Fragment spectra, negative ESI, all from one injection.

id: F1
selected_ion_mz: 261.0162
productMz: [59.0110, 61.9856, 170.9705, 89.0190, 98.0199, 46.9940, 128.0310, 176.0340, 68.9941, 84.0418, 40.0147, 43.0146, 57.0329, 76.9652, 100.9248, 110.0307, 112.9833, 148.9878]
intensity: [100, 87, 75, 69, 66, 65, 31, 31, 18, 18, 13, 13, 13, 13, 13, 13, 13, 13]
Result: By mass alone: 57.0329 C3H5O-.

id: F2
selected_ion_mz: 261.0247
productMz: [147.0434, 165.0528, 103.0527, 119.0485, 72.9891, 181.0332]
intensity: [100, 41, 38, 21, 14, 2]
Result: Formula candidates: C10H13O4S2- (89% of fragment height).

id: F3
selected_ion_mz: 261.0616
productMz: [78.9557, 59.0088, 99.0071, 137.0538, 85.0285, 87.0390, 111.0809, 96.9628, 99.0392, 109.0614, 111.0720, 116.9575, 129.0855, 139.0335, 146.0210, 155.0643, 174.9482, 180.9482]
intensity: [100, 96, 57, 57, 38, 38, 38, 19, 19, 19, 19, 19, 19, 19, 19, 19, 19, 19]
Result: C10H13O8-; most likely C10H14O8 as [M-H]-. No structure assigned. Much of the strong signal is not assigned to this ion.

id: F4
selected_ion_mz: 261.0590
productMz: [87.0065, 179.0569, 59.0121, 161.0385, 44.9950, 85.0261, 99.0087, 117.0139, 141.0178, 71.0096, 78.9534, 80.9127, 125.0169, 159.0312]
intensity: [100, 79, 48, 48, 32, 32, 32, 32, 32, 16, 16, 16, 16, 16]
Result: Mass differences fit C6H8O6 to 85.0261. By mass alone: 99.0087 C4H3O3-, 87.0065 C3H3O3-, 59.0121 C2H3O2-.

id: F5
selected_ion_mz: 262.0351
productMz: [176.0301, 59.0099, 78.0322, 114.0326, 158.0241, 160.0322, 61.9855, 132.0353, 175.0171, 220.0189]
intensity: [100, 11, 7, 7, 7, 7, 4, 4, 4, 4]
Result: C12H8NO6-; most likely C12H9NO6 as [M-H]-. No structure assigned. Much of the strong signal is not assigned to this ion.

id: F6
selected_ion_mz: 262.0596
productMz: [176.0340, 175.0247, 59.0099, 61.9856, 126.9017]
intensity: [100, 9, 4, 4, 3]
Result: Unassigned.

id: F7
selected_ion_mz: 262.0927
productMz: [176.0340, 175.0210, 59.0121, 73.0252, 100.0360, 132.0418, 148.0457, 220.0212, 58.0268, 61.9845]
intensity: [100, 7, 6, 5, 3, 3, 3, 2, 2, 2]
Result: Formula candidates: C10H16NO7- (57% of fragment height). Top candidate: [M-H]- of C10H17NO7. If C10H16NO7-: peaks explained: 176.0340 C9H6NO3-, 59.0121 C2H3O2-.

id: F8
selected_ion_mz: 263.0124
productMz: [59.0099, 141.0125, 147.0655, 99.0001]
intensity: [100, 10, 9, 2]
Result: Likely salt cluster ion: C6H10O7Na3-.

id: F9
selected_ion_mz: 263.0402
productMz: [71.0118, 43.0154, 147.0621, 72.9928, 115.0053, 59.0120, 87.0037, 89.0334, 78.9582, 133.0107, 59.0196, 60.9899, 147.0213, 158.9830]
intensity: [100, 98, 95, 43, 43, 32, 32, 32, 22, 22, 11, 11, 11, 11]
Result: By mass alone: 72.9928 C2HO3-, 71.0118 C3H3O2-, 59.0120 C2H3O2-.

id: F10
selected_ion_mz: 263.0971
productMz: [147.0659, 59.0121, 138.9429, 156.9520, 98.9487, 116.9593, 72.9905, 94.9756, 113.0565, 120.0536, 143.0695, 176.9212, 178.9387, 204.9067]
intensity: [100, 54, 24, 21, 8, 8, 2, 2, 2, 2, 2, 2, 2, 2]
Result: By mass alone: 59.0121 C2H3O2-. Formula candidates: C12H15N4OS- (39% of fragment height).

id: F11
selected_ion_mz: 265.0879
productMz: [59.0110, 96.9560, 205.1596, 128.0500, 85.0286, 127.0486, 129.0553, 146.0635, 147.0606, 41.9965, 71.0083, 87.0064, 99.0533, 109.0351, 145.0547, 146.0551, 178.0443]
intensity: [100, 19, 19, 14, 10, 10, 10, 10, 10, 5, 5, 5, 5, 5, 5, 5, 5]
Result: By mass alone: 85.0286 C4H5O2-.

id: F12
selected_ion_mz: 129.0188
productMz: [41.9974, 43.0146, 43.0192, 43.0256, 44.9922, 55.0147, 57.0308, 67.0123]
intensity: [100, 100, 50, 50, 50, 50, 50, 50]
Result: C5H5O4-; most likely C5H6O4 as [M-H]-. No structure assigned. Much of the strong signal is not assigned to this ion.

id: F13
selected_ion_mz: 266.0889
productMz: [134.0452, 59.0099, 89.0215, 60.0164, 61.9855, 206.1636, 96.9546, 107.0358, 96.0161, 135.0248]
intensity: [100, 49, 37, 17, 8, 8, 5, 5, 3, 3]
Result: [M-H]- of C10H13N5O4; a weak lead is Adenosine, Nc1ncnc2c1ncn2C1OC(CO)C(O)C1O or something close to it. Likely class: Purine nucleosides.
Peak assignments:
m/z 107.0358 C4H3N4-
m/z 134.0452 C5H4N5-
Possible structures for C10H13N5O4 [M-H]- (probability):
Adenosine, Nc1ncnc2c1ncn2C1OC(CO)C(O)C1O 23%
2-(hydroxymethyl)-5-(2-imino-1H-purin-9-yl)oxolane-3,4-diol, N=c1nc2c(c[nH]1)ncn2C1OC(CO)C(O)C1O 7%
Nc1ncnc2c1cnn2C1OC(CO)C(O)C1O 3%
other 67%

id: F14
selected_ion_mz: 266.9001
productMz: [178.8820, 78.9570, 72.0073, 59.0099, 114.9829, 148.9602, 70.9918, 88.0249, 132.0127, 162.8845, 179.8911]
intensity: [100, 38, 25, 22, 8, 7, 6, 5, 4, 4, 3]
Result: Reads as inorganic or metal-containing ion.

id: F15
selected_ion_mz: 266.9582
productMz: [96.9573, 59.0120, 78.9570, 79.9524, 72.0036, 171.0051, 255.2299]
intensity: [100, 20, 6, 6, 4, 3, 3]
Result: Reads as inorganic or metal-containing ion.

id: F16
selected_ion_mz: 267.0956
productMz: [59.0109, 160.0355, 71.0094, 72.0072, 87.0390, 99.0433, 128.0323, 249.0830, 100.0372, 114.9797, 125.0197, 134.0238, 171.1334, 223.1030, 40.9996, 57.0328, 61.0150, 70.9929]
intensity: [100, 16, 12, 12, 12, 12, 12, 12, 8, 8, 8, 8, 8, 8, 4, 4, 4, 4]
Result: Mass differences fit H2O to 249.0830. By mass alone: 72.0072 C2H2NO2-.

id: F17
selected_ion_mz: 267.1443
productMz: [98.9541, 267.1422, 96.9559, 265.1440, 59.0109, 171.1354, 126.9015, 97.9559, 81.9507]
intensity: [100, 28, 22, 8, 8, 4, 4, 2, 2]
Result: Reads as inorganic or metal-containing ion.

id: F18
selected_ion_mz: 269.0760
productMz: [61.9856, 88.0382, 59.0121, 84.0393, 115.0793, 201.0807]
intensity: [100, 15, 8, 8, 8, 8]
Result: By mass alone: 88.0382 C3H6NO2-, 59.0121 C2H3O2-.

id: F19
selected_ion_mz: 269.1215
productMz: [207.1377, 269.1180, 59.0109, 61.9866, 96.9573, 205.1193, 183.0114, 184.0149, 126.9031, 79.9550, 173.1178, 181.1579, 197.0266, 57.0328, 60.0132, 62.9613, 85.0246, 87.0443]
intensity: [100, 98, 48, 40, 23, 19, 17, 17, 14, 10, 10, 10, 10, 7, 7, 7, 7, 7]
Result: By mass alone: 87.0443 C4H7O2-, 57.0328 C3H5O-.

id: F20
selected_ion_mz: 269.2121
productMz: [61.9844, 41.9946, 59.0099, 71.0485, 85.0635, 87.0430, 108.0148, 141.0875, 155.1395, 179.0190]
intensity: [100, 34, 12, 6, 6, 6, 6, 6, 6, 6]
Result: Ion formula probably C16H29O3-. Much of the strong signal is not assigned to this ion.

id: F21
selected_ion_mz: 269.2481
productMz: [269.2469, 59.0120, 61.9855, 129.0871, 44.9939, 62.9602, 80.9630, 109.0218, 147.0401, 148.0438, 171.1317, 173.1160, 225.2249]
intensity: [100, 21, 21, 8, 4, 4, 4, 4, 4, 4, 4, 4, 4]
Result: Ion formula probably C17H33O2-.

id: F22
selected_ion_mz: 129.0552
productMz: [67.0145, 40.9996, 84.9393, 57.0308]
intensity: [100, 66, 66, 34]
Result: C6H9O3-; most likely C6H10O3 as [M-H]-. No structure assigned. Much of the strong signal is not assigned to this ion.

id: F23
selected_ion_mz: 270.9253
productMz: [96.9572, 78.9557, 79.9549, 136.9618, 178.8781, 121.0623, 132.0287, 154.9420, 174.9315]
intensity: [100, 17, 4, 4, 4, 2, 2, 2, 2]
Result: Reads as inorganic or metal-containing ion.

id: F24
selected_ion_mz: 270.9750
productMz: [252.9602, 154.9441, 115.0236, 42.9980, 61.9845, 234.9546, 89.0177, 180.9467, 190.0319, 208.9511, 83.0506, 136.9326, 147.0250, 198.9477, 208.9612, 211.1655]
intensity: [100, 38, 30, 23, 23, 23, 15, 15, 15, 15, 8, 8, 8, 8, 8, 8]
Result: Mass differences fit H2O to 252.9602.

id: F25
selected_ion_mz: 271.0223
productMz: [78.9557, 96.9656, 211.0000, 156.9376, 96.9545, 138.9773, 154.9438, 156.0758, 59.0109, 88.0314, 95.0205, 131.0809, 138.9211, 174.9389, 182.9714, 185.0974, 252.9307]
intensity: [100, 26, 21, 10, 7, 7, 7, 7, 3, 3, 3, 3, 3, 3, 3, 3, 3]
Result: Ion formula probably C7H12O9P-. Much of the strong signal is not assigned to this ion.
